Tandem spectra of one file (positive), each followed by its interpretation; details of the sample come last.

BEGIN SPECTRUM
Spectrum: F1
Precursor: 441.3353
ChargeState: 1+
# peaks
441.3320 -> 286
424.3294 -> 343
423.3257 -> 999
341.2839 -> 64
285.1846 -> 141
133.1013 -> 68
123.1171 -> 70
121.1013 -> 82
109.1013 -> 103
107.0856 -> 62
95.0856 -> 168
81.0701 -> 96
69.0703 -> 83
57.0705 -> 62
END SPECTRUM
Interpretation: Ion C29H45O3+, likely [M+H]+ of C29H44O3; structure open. Confidence 0.87. Retention time: 5.2 min.
Annotated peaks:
  57.0705 C4H9+
  69.0703 C5H9+
  81.0701 C6H9+
  95.0856 C7H11+
  107.0856 C8H11+
  109.1013 C8H13+
  121.1013 C9H13+
  123.1171 C9H15+
  133.1013 C10H13+
  285.1846 C19H25O2+
  341.2839 C24H37O+
  423.3257 C29H43O2+ (H2O lost)
  441.3320 C29H45O3+ precursor

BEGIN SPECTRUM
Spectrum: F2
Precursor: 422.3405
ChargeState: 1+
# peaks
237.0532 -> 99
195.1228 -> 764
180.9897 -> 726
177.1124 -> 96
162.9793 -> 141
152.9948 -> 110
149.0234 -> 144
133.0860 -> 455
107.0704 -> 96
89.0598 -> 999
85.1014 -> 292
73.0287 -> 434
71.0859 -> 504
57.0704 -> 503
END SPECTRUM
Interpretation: By mass alone: 107.0704 C4H11O3+, 89.0598 C4H9O2+, 85.1014 C6H13+, 73.0287 C3H5O2+, 71.0859 C5H11+, 57.0704 C4H9+. Commonly read as 89.0598 (polyethylene glycol unit), though other structures fit. Retention time: 5.1 min.

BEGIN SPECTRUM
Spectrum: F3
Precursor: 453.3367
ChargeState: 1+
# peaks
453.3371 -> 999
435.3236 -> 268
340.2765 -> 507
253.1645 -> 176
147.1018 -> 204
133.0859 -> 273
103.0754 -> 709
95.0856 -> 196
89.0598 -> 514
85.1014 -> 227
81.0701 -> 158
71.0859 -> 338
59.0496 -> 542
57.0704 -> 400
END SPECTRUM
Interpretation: The ion is C30H45O3+. This scan alone may not settle the call. Confidence 0.91. Retention time: 5.2 min.
Annotated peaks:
  57.0704 C4H9+
  59.0496 C3H7O+
  71.0859 C5H11+
  81.0701 C6H9+
  85.1014 C6H13+
  95.0856 C7H11+
  103.0754 C5H11O2+
  147.1018 C7H15O3+
  340.2765 C24H36O+•
  435.3236 C30H43O2+ (H2O lost)
  453.3371 C30H45O3+ precursor

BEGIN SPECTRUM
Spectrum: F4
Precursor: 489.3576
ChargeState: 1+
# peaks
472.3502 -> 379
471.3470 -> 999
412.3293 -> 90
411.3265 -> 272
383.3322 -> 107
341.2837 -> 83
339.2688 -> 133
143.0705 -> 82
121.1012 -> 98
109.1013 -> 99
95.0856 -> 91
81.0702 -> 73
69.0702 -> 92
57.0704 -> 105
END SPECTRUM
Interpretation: Best ion formula, uncertain: C30H49O5+. Confidence 0.59. Retention time: 5.2 min.
Annotated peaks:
  57.0704 C4H9+
  69.0702 C5H9+
  81.0702 C6H9+
  95.0856 C7H11+
  109.1013 C8H13+
  121.1012 C9H13+
  143.0705 C7H11O3+
  339.2688 C24H35O+
  341.2837 C24H37O+
  383.3322 C27H43O+
  411.3265 C28H43O2+ (C2H6O3 lost)
  471.3470 C30H47O4+ (H2O lost)

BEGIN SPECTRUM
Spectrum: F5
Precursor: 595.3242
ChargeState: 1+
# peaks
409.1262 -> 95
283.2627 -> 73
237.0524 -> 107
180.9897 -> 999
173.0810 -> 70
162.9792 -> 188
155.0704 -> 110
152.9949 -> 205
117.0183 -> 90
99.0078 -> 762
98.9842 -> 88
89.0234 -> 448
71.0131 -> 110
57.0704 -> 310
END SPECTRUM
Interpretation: Best ion formula, uncertain: C28H52O11P+. Confidence 0.65. Retention time: 5.2 min.
Annotated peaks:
  57.0704 C4H9+
  71.0131 C3H3O2+
  89.0234 C3H5O3+
  98.9842 H4O4P+
  99.0078 C4H3O3+
  117.0183 C4H5O4+
  152.9949 C3H6O5P+
  155.0704 C8H11O3+
  162.9792 C4H4O5P+
  173.0810 C8H13O4+
  180.9897 C4H6O6P+
  237.0524 C8H14O6P+
  283.2627 C18H35O2+
  409.1262 C16H26O10P+

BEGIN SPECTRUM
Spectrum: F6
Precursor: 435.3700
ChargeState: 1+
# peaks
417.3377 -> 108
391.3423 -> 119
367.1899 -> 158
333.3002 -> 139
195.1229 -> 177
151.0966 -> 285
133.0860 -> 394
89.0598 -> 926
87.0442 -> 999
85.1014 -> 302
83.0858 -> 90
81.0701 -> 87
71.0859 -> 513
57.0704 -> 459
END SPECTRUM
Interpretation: Best ion formula, uncertain: C24H51O6+. Confidence 0.55. Retention time: 5.2 min.
Possible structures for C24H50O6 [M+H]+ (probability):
  CCCCCCCCCCCCCCOCCOCCOCCOCCOCCO 0.43
  other 0.57
Annotated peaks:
  57.0704 C4H9+
  71.0859 C5H11+
  81.0701 C6H9+
  83.0858 C6H11+
  85.1014 C6H13+
  87.0442 C4H7O2+
  151.0966 C6H15O4+
  195.1229 C8H19O5+
  333.3002 C19H41O4+
  391.3423 C22H47O5+ (C2H4O lost)

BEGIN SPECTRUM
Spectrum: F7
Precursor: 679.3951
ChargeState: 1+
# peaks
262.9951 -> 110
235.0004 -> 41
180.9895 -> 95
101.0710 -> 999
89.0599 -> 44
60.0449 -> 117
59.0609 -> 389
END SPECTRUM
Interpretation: By mass alone: 101.0710 C4H9N2O+, 60.0449 C2H6NO+, 59.0609 C2H7N2+. Retention time: 5.1 min.

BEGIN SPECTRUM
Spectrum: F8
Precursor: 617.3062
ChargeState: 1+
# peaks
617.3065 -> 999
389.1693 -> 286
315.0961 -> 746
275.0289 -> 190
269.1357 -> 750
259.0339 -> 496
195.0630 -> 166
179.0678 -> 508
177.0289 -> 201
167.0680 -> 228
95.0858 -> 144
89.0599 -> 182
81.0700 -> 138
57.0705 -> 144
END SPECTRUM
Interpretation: By mass alone: 95.0858 C7H11+, 89.0599 C4H9O2+, 81.0700 C6H9+, 57.0705 C4H9+. Commonly read as 89.0599 (polyethylene glycol unit), though other structures fit. Retention time: 5.2 min.

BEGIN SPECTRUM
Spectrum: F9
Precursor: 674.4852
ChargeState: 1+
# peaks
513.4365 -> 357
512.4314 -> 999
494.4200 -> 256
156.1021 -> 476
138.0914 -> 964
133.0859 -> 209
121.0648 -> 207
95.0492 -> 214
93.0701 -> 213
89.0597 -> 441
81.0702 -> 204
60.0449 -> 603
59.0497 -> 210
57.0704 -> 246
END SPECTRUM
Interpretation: Best ion formula, uncertain: C34H69NNaO10+. This ion alone may not settle the call. Confidence 0.61. Retention time: 5.2 min.
Annotated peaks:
  57.0704 C4H9+
  59.0497 C3H7O+
  60.0449 C2H6NO+
  81.0702 C6H9+
  93.0701 C7H9+
  95.0492 C6H7O+
  121.0648 C8H9O+
  138.0914 C8H12NO+
  156.1021 C8H14NO2+
  494.4200 C28H57NNaO4+

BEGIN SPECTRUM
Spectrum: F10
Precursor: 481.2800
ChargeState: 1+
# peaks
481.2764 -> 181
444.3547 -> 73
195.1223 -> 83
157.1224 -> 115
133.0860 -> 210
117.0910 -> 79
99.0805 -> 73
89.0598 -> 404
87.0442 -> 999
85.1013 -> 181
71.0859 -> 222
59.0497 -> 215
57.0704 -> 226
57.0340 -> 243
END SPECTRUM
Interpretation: Best ion formula, uncertain: C24H42NaO8+. This ion alone may not settle the call. Confidence 0.63. Retention time: 5.2 min.
Annotated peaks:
  57.0340 C3H5O+
  57.0704 C4H9+
  59.0497 C3H7O+
  71.0859 C5H11+
  85.1013 C6H13+
  87.0442 C4H7O2+
  89.0598 C4H9O2+
  99.0805 C6H11O+
  117.0910 C6H13O2+
  133.0860 C6H13O3+
  157.1224 C9H17O2+
  195.1223 C8H19O5+
  481.2764 C24H42NaO8+ precursor

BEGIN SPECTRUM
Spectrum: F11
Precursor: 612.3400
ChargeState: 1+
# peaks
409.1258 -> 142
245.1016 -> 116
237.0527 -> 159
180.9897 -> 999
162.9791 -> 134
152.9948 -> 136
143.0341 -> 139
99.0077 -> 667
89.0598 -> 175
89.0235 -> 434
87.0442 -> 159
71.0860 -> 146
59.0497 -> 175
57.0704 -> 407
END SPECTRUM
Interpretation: By mass alone: 99.0077 C4H3O3+, 89.0598 C4H9O2+, 89.0235 C3H5O3+, 87.0442 C4H7O2+, 71.0860 C5H11+, 59.0497 C3H7O+, 57.0704 C4H9+. Commonly read as 89.0598 (polyethylene glycol unit), though other structures fit. Retention time: 5.2 min.

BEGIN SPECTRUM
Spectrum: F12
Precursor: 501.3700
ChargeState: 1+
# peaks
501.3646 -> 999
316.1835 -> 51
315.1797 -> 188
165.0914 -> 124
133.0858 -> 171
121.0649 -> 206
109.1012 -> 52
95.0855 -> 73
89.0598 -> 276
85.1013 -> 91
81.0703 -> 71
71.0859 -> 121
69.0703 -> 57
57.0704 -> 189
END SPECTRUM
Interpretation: By mass alone: 109.1012 C8H13+, 95.0855 C7H11+, 89.0598 C4H9O2+, 85.1013 C6H13+, 81.0703 C6H9+, 71.0859 C5H11+, 69.0703 C5H9+, 57.0704 C4H9+. Commonly read as 89.0598 (polyethylene glycol unit), though other structures fit. Retention time: 5.1 min.

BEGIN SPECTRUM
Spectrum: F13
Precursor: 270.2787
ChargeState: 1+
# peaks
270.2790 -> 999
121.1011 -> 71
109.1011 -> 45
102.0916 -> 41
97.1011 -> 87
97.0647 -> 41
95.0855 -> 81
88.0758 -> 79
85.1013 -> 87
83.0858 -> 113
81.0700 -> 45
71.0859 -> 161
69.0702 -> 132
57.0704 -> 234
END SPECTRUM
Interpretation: Best ion formula, uncertain: C17H36NO+. Confidence 0.86. Retention time: 5.2 min.
Annotated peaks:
  57.0704 C4H9+
  69.0702 C5H9+
  71.0859 C5H11+
  81.0700 C6H9+
  83.0858 C6H11+
  85.1013 C6H13+
  88.0758 C4H10NO+
  95.0855 C7H11+
  97.0647 C6H9O+
  97.1011 C7H13+
  102.0916 C5H12NO+
  109.1011 C8H13+
  121.1011 C9H13+
  270.2790 C17H36NO+ precursor

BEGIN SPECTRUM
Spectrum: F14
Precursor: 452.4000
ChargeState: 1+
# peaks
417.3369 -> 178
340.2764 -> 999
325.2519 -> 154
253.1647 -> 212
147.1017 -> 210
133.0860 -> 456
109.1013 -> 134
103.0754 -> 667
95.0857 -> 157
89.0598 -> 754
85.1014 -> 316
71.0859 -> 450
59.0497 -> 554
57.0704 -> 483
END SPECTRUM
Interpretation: By mass alone: 109.1013 C8H13+, 95.0857 C7H11+, 89.0598 C4H9O2+, 85.1014 C6H13+, 71.0859 C5H11+, 59.0497 C3H7O+, 57.0704 C4H9+. Commonly read as 89.0598 (polyethylene glycol unit), though other structures fit. Retention time: 5.2 min.

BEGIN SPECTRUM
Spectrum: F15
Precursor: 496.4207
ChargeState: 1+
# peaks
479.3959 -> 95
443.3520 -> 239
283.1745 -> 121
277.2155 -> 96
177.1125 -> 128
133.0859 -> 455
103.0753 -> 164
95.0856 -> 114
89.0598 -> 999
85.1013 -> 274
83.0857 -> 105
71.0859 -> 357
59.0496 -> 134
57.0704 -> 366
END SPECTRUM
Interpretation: [M+NH4]+ of C26H54O7; a weak lead is 3,6,9,12,15,18-Hexaoxadotriacontan-1-ol, CCCCCCCCCCCCCCOCCOCCOCCOCCOCCOCCO or something close to it. Likely class: Organooxygen compounds. Confidence 0.63. Retention time: 5.1 min.
Possible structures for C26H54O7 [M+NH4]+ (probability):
  3,6,9,12,15,18-Hexaoxadotriacontan-1-ol, CCCCCCCCCCCCCCOCCOCCOCCOCCOCCOCCO 0.63
  other 0.37
Annotated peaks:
  57.0704 C4H9+
  59.0496 C3H7O+
  71.0859 C5H11+
  83.0857 C6H11+
  85.1013 C6H13+
  95.0856 C7H11+
  103.0753 C5H11O2+
  283.1745 C12H27O7+
  479.3959 C26H55O7+ (NH3 lost)

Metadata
Sample origin: Homo sapiens
Mass spectrometer: Q Exactive
Study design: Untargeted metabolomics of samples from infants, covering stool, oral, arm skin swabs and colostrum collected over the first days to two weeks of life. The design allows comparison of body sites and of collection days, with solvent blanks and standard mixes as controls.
Material: arm skin swab
Method: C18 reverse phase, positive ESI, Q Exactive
Extract: ethanol-water (9:1)
Keywords: SEED, untargeted metabolomics, fecal
